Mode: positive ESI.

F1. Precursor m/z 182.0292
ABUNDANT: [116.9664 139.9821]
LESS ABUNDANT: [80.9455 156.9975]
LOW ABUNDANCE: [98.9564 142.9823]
Reads as inorganic or metal-containing ion. Retention time: 9 s.

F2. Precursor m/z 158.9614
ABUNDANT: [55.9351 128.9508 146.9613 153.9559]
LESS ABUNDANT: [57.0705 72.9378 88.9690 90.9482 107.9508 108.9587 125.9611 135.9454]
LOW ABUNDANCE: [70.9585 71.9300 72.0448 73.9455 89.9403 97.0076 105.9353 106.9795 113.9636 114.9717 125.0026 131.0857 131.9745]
Reads as inorganic or metal-containing ion. Retention time: 9 s.

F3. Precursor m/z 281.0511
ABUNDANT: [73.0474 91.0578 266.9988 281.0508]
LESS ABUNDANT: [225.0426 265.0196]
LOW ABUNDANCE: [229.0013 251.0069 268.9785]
Reads as siloxane background ion. Retention time: 13 s.

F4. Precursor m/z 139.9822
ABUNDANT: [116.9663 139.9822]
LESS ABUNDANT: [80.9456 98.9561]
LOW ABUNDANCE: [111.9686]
Reads as inorganic or metal-containing ion. Retention time: 13 s.

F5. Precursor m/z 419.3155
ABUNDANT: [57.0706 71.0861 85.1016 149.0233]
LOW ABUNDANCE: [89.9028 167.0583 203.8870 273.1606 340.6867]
Likely formula C26H42O4 ([M+H]+, ion C26H43O4+). Class: Benzene and substituted derivatives. Retention time: 14 s.
Structure candidates for C26H42O4 [M+H]+, most likely first: Diisononyl phthalate, CC(C)CCCCCCOC(=O)c1ccccc1C(=O)OCCCCCCC(C)C 0.30 | Bis(3,5,5-trimethylhexyl) phthalate, CC(CCOC(=O)c1ccccc1C(=O)OCCC(C)CC(C)(C)C)CC(C)(C)C 0.05 | bis(2,4-dimethylheptyl) benzene-1,2-dicarboxylate, CCCC(C)CC(C)COC(=O)c1ccccc1C(=O)OCC(C)CC(C)CCC 0.03 | not listed 0.62
Peak formulas, by exact mass: 57.0706 C4H9+ | 71.0861 C5H11+ | 85.1016 C6H13+ | 149.0233 C8H5O3+

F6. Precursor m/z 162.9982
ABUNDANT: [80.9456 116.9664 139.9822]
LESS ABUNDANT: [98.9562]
Reads as inorganic or metal-containing ion. Retention time: 14 s.

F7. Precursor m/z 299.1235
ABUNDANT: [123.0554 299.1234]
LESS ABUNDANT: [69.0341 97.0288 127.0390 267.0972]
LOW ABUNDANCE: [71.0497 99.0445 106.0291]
Likely formula C13H19N2O6 ([M]+, ion C13H19N2O6+). Class: Organooxygen compounds. Retention time: 15 s.
Structure candidates for C13H19N2O6 [M]+, most likely first: COC1OC(C[n+]2cccc(C(N)=O)c2)C(O)C(O)C1O (in silico) 0.16 | COC1OC(CO)C(O)C(O)C1[n+]1cccc(C(N)=O)c1 (in silico) 0.04 | not listed 0.80
Peak formulas, by exact mass: 69.0341 C4H5O+ | 71.0497 C4H7O+ | 97.0288 C5H5O2+ | 123.0554 C6H7N2O+ | 127.0390 C6H7O3+ | 267.0972 C12H15N2O5+ | 299.1234 precursor

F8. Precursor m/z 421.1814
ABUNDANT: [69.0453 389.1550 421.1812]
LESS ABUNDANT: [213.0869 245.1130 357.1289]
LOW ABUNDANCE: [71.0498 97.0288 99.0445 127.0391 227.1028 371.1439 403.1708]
Best ion formula, uncertain: C17H29N2O10+. Retention time: 16 s.
Peak formulas, by exact mass: 69.0453 C3H5N2+ | 97.0288 C5H5O2+ | 127.0391 C6H7O3+ | 213.0869 C9H13N2O4+ | 245.1130 C10H17N2O5+ | 357.1289 C15H21N2O8+ | 403.1708 C17H27N2O9+ | 421.1812 precursor

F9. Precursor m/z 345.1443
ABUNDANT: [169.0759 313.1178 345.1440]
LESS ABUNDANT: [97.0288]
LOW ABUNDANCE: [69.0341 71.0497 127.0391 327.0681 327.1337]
Likely formula C18H20N2O5 ([M+H]+, ion C18H21N2O5+). Retention time: 17 s.
Peak formulas, by exact mass: 69.0341 C4H5O+ | 97.0288 C5H5O2+ | 169.0759 C11H9N2+ | 327.1337 C18H19N2O4+ | 345.1440 precursor

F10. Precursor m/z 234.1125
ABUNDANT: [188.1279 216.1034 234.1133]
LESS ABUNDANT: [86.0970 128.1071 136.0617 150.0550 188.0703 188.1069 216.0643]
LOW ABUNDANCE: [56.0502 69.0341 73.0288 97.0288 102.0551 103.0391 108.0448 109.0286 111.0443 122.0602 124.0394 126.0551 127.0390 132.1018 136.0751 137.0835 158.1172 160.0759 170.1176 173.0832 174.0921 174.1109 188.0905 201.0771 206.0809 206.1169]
The ion is C13H16NO3+. Retention time: 18 s.

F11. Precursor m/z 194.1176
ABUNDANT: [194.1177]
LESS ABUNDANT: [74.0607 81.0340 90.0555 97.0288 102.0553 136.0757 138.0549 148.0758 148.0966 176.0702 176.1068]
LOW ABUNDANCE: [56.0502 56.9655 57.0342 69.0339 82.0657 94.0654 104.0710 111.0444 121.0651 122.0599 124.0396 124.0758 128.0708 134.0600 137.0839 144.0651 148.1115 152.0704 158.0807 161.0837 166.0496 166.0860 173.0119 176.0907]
Likely formula C11H15NO2 ([M+H]+, ion C11H16NO2+). Retention time: 18 s.
Structure candidates for C11H15NO2 [M+H]+, most likely first: CC(=O)CC(C)Nc1ccc(O)cc1 0.22 | not listed 0.78
Peak formulas, by exact mass: 56.0502 C3H6N+ | 57.0342 C3H5O+ | 69.0339 C4H5O+ | 74.0607 C3H8NO+ | 81.0340 C5H5O+ | 82.0657 C5H8N+ | 90.0555 C3H8NO2+ | 94.0654 C6H8N+ | 97.0288 C5H5O2+ | 102.0553 C4H8NO2+ | 104.0710 C4H10NO2+ | 111.0444 C6H7O2+ | 121.0651 C8H9O+ | 122.0599 C7H8NO+ | 124.0396 C6H6NO2+ | 124.0758 C7H10NO+ | 128.0708 C6H10NO2+ | 134.0600 C8H8NO+ | 136.0757 C8H10NO+ | 137.0839 C8H11NO+• | 138.0549 C7H8NO2+ | 148.0758 C9H10NO+ | 148.1115 C10H14N+ | 152.0704 C8H10NO2+ | 161.0837 C10H11NO+• | 166.0860 C9H12NO2+ | 176.1068 C11H14NO+ | 194.1177 precursor

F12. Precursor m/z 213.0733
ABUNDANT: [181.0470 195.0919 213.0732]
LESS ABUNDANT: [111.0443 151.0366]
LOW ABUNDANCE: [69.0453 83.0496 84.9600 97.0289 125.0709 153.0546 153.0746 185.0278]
Likely formula C8H14O5 ([M+Na]+, ion C8H14NaO5+). Retention time: 18 s.
Peak formulas, by exact mass: 111.0443 C6H7O2+ | 151.0366 C6H8NaO3+ | 181.0470 C7H10NaO4+ | 213.0732 precursor

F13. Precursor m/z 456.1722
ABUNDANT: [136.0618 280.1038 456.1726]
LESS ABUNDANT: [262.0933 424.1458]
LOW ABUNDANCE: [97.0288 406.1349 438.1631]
Mass differences fit CH4O to 424.1458. Low-mass fragments fit 136.0618 C5H6N5+. Possible markers: 136.0618 (protonated adenine). Tentative formulas, best first: C18H26N5O9+ 0.25. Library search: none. Retention time: 18 s.

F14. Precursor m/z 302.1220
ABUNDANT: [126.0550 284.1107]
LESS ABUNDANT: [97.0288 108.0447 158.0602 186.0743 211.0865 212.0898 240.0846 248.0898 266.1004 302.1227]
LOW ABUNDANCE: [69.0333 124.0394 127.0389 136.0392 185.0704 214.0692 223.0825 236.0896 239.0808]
Likely formula C11H21NO7 ([M+Na]+, ion C11H21NNaO7+). This scan alone may not settle the call. Retention time: 18 s.
Structure candidates for C11H21NO7 [M+Na]+, most likely first: CC(C)C(NC(C=O)C(O)C(O)C(O)CO)C(=O)O 0.12 | CC(C)C(NC1OC(CO)C(O)C(O)C1O)C(=O)O 0.07 | not listed 0.81
Peak formulas, by exact mass: 97.0288 C5H5O2+ | 108.0447 C6H6NO+ | 126.0550 C6H8NO2+ | 158.0602 C10H8NO+ | 186.0743 C6H13NNaO4+ | 212.0898 C8H15NNaO4+ | 240.0846 C9H15NNaO5+ | 284.1107 C11H19NNaO6+ | 302.1227 precursor

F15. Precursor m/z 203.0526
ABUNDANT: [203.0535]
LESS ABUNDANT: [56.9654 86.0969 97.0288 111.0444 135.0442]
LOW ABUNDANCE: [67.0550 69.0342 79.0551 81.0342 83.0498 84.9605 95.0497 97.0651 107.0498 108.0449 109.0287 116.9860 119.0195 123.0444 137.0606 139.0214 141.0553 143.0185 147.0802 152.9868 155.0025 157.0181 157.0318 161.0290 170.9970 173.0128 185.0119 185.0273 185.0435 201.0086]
Mass differences fit H2O to 185.0435. Low-mass fragments fit 108.0449 C6H6NO+. No confident formula. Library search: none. Retention time: 19 s.

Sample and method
The study covers: Botrytis cinerea, Bacillus subtilis
Acquired on: Q Exactive HF
Preparation in this study: Cell pellets extracted with 80% methanol; supernatants extracted with ethyl acetate; dried. UHPLC C18 (Kinetex 50x1 mm), 5 min water/acetonitrile formic acid gradient, Q Exactive HF, positive HESI, DDA.
Sample: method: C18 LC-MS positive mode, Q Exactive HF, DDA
Dataset: Botrytis-Bacillus - Interaction
Keywords: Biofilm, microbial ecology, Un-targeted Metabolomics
